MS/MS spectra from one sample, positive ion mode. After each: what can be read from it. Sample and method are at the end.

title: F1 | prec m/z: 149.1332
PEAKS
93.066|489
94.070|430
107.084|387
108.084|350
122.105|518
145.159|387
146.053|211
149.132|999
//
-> Best ion formula, uncertain: C11H17+. This scan alone may not settle the call. Much of the strong signal is not assigned to this ion. Observed at 5.4 min.

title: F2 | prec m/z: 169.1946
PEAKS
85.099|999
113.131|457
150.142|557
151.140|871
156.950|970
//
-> Best ion formula, uncertain: C12H25+. Much of the strong signal is not assigned to this ion. Observed at 5.7 min.

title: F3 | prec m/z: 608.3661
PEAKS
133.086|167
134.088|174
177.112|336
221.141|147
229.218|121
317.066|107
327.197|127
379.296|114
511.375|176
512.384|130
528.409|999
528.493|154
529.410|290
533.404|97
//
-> Losses from the precursor: SO3 to 528.409. No confident formula. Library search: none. Observed at 5.7 min.

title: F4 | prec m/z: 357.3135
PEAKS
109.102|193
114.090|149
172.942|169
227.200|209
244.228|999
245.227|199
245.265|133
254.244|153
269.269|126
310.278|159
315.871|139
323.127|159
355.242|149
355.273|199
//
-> By mass alone: 109.102 C8H13+. Candidate ion formulas, none certain: C20H41N2O3+, score 0.13. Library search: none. Observed at 5.5 min.

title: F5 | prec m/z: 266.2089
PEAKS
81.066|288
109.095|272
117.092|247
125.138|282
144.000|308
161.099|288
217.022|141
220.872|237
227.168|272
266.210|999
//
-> Best ion formula, uncertain: C14H29NNaO2+. Another ion of the same compound would help confirm this. Observed at 5.6 min.

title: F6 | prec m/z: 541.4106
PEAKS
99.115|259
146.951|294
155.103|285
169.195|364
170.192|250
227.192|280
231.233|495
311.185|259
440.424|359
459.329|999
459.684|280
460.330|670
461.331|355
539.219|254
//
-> By mass alone: 169.195 C12H25+, 99.115 C7H15+. No confident formula. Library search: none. Observed at 5.8 min.

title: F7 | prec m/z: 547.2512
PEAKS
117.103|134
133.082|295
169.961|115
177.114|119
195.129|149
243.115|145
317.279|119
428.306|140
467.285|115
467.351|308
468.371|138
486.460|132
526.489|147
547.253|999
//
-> Losses from the precursor: HPO3 to 467.285. By mass alone: 117.103 C5H13N2O+. No confident formula. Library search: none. Observed at 5.6 min.

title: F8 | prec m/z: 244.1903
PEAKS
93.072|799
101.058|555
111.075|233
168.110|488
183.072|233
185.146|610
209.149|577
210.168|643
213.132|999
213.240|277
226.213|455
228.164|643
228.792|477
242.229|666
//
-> Ion formula C13H26NO3+; adduct and structure open. This scan alone may not settle the call. Much of the strong signal is not assigned to this ion. Observed at 5.8 min.

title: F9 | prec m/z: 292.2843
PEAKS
86.104|83
89.056|78
107.072|426
108.070|78
127.147|58 (C9H19+)
161.056|75
215.177|41
221.167|72
275.258|999 (C16H35O3+ loss of NH3)
275.308|64
275.944|38
276.260|257
276.301|92
276.747|41
//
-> Tentatively 2-(2-dodecoxyethoxy)ethanol, CCCCCCCCCCCCOCCOCCO or a related isomer (C16H34O3, [M+NH4]+). Class: Organooxygen compounds. This scan alone may not settle the call. Estimated probability 0.63. Observed at 5.8 min.
Structure candidates for C16H34O3 [M+NH4]+, most likely first: 2-(2-dodecoxyethoxy)ethanol, CCCCCCCCCCCCOCCOCCO (0.63); not listed (0.37)

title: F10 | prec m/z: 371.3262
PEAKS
124.119|58
253.215|209 (C16H29O2+)
268.263|999 (C17H34NO+)
269.265|211
269.300|48
270.269|48
282.277|275 (C18H36NO+ loss of C3H7NO2)
283.279|48
289.234|48
291.263|63 (C15H35N2O3+ loss of C6H8)
307.232|46
356.220|46
369.266|56
371.326|482 (precursor)
//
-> Best ion formula, uncertain: C21H43N2O3+. This scan alone may not settle the call. Estimated probability 0.71. Observed at 5.7 min.

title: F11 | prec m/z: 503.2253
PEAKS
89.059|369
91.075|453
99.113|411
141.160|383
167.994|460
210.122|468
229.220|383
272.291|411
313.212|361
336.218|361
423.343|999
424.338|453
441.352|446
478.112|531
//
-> By mass alone: 91.075 C4H11O2+, 89.059 C4H9O2+. Possible markers: 89.059 (polyethylene glycol unit). No confident formula. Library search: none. Observed at 5.6 min.

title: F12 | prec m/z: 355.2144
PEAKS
85.100|55
89.059|117 (C4H9O2+)
90.063|49
91.058|37
99.116|35
106.919|32
107.070|999 (C4H11O3+)
108.075|51
113.136|32
124.986|28
175.021|45
187.025|322 (C4H11O6S+)
275.256|82 (C16H35O3+ loss of SO3)
315.194|36
//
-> [M+H]+ of C16H34O6S; probably 2-(2-dodecoxyethoxy)ethyl hydrogen sulfate, CCCCCCCCCCCCOCCOCCOS(=O)(=O)O or a near isomer. Estimated probability 0.73. Observed at 5.8 min.
Structure candidates for C16H34O6S [M+H]+, most likely first: 2-(2-dodecoxyethoxy)ethyl hydrogen sulfate, CCCCCCCCCCCCOCCOCCOS(=O)(=O)O (0.73); not listed (0.27)

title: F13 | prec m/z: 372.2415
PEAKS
89.058|127
107.070|999 (C4H11O3+)
108.072|80
187.026|243 (C4H11O6S+)
268.265|166
269.268|71
275.257|991 (C16H35O3+ loss of H3NO3S)
276.261|273
276.293|62
292.283|59
293.283|57
355.216|146 (C16H35O6S+ loss of NH3)
356.219|46
357.217|45
//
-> Tentatively 2-(2-dodecoxyethoxy)ethyl hydrogen sulfate, CCCCCCCCCCCCOCCOCCOS(=O)(=O)O or a related isomer (C16H34O6S, [M+NH4]+). This scan alone may not settle the call. Estimated probability 0.58. Observed at 5.8 min.
Structure candidates for C16H34O6S [M+NH4]+, most likely first: 2-(2-dodecoxyethoxy)ethyl hydrogen sulfate, CCCCCCCCCCCCOCCOCCOS(=O)(=O)O (0.58); not listed (0.42)

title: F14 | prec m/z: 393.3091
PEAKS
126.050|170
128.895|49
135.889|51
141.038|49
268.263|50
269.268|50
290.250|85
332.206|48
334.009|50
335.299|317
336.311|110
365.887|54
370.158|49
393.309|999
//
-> Best ion formula, uncertain: C21H42N2NaO3+. Another ion of the same compound would help confirm this. Observed at 5.4 min.

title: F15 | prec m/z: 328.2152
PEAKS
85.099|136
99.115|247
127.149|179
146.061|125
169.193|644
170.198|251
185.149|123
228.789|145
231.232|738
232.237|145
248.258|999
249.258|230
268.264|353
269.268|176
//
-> Losses from the precursor: SO3 to 248.258. By mass alone: 127.149 C9H19+. No confident formula. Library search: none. Observed at 5.7 min.

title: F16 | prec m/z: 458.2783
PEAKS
89.059|59 (C4H9O2+)
133.085|143 (C6H13O3+)
151.097|241 (C6H15O4+)
152.100|35
195.121|37
257.246|22
319.285|999 (C18H39O4+)
320.288|164
321.289|36
363.312|313 (C20H43O5+ loss of HNO3S)
364.312|61
380.338|47
399.240|21
400.243|23
//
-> Likely formula C20H40O8S ([M+NH4]+, ion C20H44NO8S+). This scan alone may not settle the call. Estimated probability 0.84. Observed at 5.9 min.
Structure candidates for C20H40O8S [M+NH4]+, most likely first: CCCCCCCCCCCCOCCOCCOCCOS(=O)(=O)OC(C)=O (in silico) (0.15); not listed (0.85)

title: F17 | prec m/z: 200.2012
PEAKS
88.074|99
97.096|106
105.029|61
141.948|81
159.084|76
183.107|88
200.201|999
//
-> Best ion formula, uncertain: C12H26NO+. Observed at 5.8 min.

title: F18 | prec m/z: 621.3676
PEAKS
85.100|525 (C6H13+)
86.105|167
99.115|447 (C7H15+)
113.132|322 (C8H17+)
127.149|156 (C9H19+)
142.999|345 (C6H7S2+)
169.196|999 (C12H25+)
170.197|149
231.134|131
231.231|471 (C14H31O2+)
232.230|144
311.184|602
313.198|124
349.970|129
//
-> Best ion formula, uncertain: C28H61O10S2+. Estimated probability 0.77. Observed at 5.7 min.

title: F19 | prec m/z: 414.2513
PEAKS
89.059|74 (C4H9O2+)
107.070|999 (C4H11O3+)
108.074|74
124.989|47 (C2H5O4S+)
159.017|32
187.027|376 (C4H11O6S+)
188.032|42
189.027|42
205.036|56
243.161|41
275.259|313 (C16H35O3+)
276.266|178
355.215|450 (C16H35O6S+ loss of C2H5NO)
356.218|53
//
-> Likely formula C18H36O7S ([M+NH4]+, ion C18H40NO7S+). Estimated probability 0.87. Observed at 5.8 min.
Structure candidates for C18H36O7S [M+NH4]+, most likely first: CCCCCCCCCCCCOCCOCCOS(=O)(=O)OC(C)=O (in silico) (0.16); not listed (0.84)

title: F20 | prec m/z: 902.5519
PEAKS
133.090|35
180.144|29
296.294|999 (C19H38NO+)
297.295|205
298.299|34
320.239|31
363.307|170
380.333|72
381.347|38
385.286|43 (C29H37+)
399.268|29
399.360|455 (C28H47O+)
400.360|71
460.305|41
//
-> Tentatively CCCCCCCCCCCCOCCOCCOCCOCCOS(=O)(=O)O or a related isomer (C20H42O8S, [2M+NH4]+). Class: Organic sulfuric acids and derivatives. Another ion of the same compound would help confirm this. Estimated probability 0.54. Observed at 6.0 min.

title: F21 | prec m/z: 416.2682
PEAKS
89.059|85 (C4H9O2+)
107.068|21
133.085|104 (C6H13O3+)
151.096|312 (C6H15O4+)
152.100|30
169.193|28
257.245|27
319.285|999 (C18H39O4+ loss of H3NO3S)
320.289|290
321.289|40
336.311|168
337.314|26
//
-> Tentatively 2-[2-(2-dodecoxyethoxy)ethoxy]ethyl hydrogen sulfate, CCCCCCCCCCCCOCCOCCOCCOS(=O)(=O)O or a related isomer (C18H38O7S, [M+NH4]+). Estimated probability 0.63. Observed at 5.9 min.
Structure candidates for C18H38O7S [M+NH4]+, most likely first: 2-[2-(2-dodecoxyethoxy)ethoxy]ethyl hydrogen sulfate, CCCCCCCCCCCCOCCOCCOCCOS(=O)(=O)O (0.63); not listed (0.37)

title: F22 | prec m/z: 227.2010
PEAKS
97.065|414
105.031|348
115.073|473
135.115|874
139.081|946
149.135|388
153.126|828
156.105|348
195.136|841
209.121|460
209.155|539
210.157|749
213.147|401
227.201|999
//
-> Best ion formula, uncertain: C14H27O2+. Another ion of the same compound would help confirm this. Much of the strong signal is not assigned to this ion. Observed at 5.5 min.

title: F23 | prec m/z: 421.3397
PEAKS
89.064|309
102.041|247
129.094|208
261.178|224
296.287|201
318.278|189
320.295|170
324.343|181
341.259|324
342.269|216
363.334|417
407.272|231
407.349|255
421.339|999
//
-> Ion formula C23H46N2NaO3+; adduct and structure open. Another ion of the same compound would help confirm this. Observed at 6.0 min.

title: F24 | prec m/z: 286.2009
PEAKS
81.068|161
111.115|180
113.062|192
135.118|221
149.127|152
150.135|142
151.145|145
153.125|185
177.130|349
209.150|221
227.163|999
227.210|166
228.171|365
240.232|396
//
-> Best ion formula, uncertain: C15H28NO4+. Much of the strong signal is not assigned to this ion. Observed at 5.4 min.

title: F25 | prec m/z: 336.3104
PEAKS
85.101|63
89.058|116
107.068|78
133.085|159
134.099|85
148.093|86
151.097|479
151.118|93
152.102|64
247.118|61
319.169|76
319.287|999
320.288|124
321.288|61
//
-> Ion formula C18H42NO4+; adduct and structure open. Another ion of the same compound would help confirm this. Observed at 5.9 min.

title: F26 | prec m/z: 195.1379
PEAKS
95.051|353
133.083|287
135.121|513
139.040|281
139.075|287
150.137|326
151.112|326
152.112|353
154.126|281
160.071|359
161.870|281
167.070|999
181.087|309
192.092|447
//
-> Best ion formula, uncertain: C12H19O2+. May be an in-source fragment. Much of the strong signal is not assigned to this ion. Observed at 5.4 min.

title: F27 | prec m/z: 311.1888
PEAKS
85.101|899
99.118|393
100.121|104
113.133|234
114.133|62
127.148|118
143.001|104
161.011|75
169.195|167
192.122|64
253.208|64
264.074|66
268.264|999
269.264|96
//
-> By mass alone: 169.195 C12H25+, 127.148 C9H19+, 113.133 C8H17+, 99.118 C7H15+, 85.101 C6H13+. No confident formula. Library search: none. Observed at 5.8 min.

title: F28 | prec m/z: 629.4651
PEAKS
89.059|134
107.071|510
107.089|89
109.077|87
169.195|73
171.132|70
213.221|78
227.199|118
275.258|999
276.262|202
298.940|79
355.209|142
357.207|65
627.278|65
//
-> By mass alone: 169.195 C12H25+, 109.077 C6H9N2+, 89.059 C4H9O2+. No confident formula. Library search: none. Observed at 5.9 min.

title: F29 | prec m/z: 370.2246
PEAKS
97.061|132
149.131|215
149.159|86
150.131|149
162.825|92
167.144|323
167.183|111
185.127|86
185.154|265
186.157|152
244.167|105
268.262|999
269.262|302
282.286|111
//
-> Losses from the precursor: C8H13NO5 to 167.144. By mass alone: 167.144 C11H19O+. No confident formula. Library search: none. Observed at 5.7 min.

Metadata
Study organism: Homo sapiens
Instrument: maXis
Method: UPLC-Q-TOF maXis positive mode
Material: personal beauty product
Dataset: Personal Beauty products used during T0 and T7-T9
